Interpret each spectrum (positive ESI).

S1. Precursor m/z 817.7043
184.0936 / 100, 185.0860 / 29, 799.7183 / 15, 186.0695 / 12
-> Ion formula probably C47H96N2O6P+. The selected precursor is its M+2 isotope peak. RT 1417 s.

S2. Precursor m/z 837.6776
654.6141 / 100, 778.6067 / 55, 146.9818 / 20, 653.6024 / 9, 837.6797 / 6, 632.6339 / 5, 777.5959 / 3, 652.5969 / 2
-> Likely the lipid SM 42:1;O2 (C47H95N2O6P, [M+Na]+). Estimated probability 0.87. RT 1417 s.
Annotated peaks: 146.9818: C2H5NaO4P+; 632.6339: C42H82NO2+; 654.6141: C42H81NNaO2+; 778.6067: C44H86NNaO6P+ loss of C3H9N; 837.6797: C47H95N2NaO6P+ (precursor)

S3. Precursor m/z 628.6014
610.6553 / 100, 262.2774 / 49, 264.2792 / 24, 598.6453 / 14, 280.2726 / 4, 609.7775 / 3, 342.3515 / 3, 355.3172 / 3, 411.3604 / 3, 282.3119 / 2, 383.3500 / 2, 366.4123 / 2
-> Ion formula C42H78NO2+; adduct and structure open. This scan alone may not settle the call. Much of the strong signal is not assigned to this ion. RT 1420 s.

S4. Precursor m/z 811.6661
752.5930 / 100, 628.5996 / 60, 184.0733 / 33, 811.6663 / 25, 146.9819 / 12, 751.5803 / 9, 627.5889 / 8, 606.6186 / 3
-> Likely the lipid SM 40:0;O2 (C45H93N2O6P, [M+Na]+). Estimated probability 0.77. RT 1422 s.
Annotated peaks: 146.9819: C2H5NaO4P+; 628.5996: C40H79NNaO2+; 752.5930: C42H84NNaO6P+ loss of C3H9N; 811.6663: C45H93N2NaO6P+ (precursor)

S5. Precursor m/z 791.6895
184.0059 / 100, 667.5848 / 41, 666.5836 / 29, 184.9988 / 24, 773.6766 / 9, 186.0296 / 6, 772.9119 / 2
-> Ion formula probably C45H94N2O6P+. The selected precursor is its M+2 isotope peak. RT 1423 s.

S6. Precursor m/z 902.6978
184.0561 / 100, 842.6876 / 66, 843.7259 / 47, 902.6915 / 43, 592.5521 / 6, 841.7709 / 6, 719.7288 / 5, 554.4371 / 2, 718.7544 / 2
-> Ion formula probably C54H97NO7P+. This scan alone may not settle the call. RT 1425 s.

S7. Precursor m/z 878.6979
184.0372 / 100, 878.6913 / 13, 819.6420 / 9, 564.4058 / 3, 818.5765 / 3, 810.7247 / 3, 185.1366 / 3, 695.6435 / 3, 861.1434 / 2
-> Likely formula C52H96NO7P ([M+H]+, ion C52H97NO7P+). This scan alone may not settle the call. Estimated probability 0.93. RT 1425 s.
Annotated peaks: 184.0372: C4H11NO5P+; 878.6913: C52H97NO7P+ (precursor)

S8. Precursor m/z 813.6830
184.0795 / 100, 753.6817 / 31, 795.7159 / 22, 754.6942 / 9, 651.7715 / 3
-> Ion formula probably C47H94N2O6P+. Much of the strong signal is not assigned to this ion. RT 1427 s.

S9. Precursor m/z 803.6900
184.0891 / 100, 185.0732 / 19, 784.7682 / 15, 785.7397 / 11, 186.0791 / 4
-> A weak lead: SM 41:1;O2, C46H93N2O6P, [M+H]+. The selected precursor is its M+2 isotope peak. Estimated probability 0.54. RT 1427 s.

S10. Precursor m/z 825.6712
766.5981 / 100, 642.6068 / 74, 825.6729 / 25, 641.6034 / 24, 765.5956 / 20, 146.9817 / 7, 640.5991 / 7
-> Ion formula probably C46H93N2NaO6P+. The selected precursor is its M+2 isotope peak. RT 1434 s.

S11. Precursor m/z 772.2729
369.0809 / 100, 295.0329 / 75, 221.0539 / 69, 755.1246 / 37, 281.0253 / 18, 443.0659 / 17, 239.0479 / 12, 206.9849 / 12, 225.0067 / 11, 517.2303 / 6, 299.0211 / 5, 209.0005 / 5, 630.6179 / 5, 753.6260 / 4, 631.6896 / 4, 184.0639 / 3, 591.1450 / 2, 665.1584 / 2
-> Likely siloxane background ion. This scan alone may not settle the call. Estimated probability 0.93. RT 1435 s.

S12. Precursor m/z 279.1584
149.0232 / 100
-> Likely formula C16H22O4 ([M+H]+, ion C16H23O4+). Estimated probability 0.89. RT 1437 s.
Annotated peaks: 149.0232: C8H5O3+
Possible structures for C16H22O4 [M+H]+ (probability): Dibutyl phthalate, CCCCOC(=O)c1ccccc1C(=O)OCCCC, p=29%; Diisobutyl phthalate, CC(C)COC(=O)c1ccccc1C(=O)OCC(C)C, p=8%; Octyl hydrogen phthalate, CCCCCCCCOC(=O)c1ccccc1C(=O)O, p=6%; not listed, p=57%

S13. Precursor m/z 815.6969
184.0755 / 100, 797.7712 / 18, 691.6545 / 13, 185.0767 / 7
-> Likely formula C47H95N2O6P ([M+H]+, ion C47H96N2O6P+). This scan alone may not settle the call. Estimated probability 0.75. RT 1440 s.
Annotated peaks: 184.0755: C12H10NO+

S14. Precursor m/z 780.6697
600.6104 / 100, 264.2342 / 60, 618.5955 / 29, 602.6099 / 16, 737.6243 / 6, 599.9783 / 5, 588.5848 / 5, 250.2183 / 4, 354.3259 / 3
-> Ion formula C47H90NO7+; adduct and structure open. This scan alone may not settle the call. RT 1442 s.

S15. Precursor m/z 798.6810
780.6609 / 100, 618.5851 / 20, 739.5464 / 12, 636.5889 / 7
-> Ion formula probably C47H92NO8+. RT 1442 s.

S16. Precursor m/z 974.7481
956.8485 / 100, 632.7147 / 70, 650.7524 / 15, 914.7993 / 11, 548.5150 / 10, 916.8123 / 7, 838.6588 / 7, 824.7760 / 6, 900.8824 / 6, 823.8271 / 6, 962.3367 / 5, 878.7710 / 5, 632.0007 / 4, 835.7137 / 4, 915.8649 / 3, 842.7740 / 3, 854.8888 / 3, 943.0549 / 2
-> Ion formula probably C54H104NO13+. This scan alone may not settle the call. RT 1444 s.

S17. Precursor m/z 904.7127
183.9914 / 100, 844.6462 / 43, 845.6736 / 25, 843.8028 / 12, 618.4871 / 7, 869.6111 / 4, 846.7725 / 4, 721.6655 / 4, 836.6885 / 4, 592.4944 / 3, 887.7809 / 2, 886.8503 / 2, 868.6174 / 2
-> Ion formula probably C54H99NO7P+. This scan alone may not settle the call. Estimated probability 0.79. RT 1447 s.
Annotated peaks: 183.9914: C7H5O4P+•; 618.4871: C34H69NO6P+

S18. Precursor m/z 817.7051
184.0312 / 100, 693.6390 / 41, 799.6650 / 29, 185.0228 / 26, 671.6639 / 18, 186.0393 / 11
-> Ion formula probably C47H96N2O6P+. The selected precursor is its M+2 isotope peak. RT 1450 s.

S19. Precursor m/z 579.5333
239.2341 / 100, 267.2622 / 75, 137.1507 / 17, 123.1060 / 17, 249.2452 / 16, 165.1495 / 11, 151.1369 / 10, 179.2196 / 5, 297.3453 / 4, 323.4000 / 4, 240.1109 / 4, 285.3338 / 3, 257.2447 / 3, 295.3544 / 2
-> Ion formula C37H71O4+; adduct and structure open. This scan alone may not settle the call. RT 1451 s.

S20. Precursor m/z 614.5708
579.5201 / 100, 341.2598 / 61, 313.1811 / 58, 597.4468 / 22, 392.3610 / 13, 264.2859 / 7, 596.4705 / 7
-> Ion formula probably C37H76NO5+. RT 1455 s.

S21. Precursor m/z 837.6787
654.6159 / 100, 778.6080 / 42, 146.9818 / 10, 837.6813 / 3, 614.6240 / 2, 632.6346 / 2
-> Likely the lipid SM 42:1;O2 (C47H95N2O6P, [M+Na]+). Estimated probability 0.83. RT 1459 s.
Annotated peaks: 146.9818: C2H5NaO4P+; 778.6080: C44H86NNaO6P+ loss of C3H9N; 837.6813: C47H95N2NaO6P+ (precursor)

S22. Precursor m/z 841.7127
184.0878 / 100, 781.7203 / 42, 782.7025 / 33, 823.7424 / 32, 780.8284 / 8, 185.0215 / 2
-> Likely the lipid SM 44:2;O2 (C49H97N2O6P, [M+H]+). This scan alone may not settle the call. Estimated probability 0.76. RT 1461 s.

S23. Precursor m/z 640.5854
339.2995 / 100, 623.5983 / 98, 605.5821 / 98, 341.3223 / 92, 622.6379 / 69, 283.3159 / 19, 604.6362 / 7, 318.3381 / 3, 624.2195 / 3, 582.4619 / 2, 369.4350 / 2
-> Ion formula probably C39H78NO5+. This scan alone may not settle the call. Much of the strong signal is not assigned to this ion. RT 1462 s.

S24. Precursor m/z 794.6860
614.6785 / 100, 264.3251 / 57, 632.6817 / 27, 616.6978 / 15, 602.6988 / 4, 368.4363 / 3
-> Ion formula C48H92NO7+; adduct and structure open. This scan alone may not settle the call. RT 1466 s.

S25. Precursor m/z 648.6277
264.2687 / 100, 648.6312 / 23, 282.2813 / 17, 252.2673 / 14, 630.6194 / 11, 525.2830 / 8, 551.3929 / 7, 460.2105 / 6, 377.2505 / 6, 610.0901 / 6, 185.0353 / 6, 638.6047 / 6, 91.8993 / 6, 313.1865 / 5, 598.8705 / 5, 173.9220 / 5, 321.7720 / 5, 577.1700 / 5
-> A weak lead: Cer 42:2;O2, C42H81NO3, [M+H]+. This scan alone may not settle the call. Estimated probability 0.57. RT 1466 s.
Annotated peaks: 264.2687: C18H34N+; 630.6194: C42H80NO2+ loss of H2O; 648.6312: C42H82NO3+ (precursor)

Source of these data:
MS platform: LTQ Velos ETD
Run type: pooled QC
Method: LC-MS/MS lipidomics positive mode
Study: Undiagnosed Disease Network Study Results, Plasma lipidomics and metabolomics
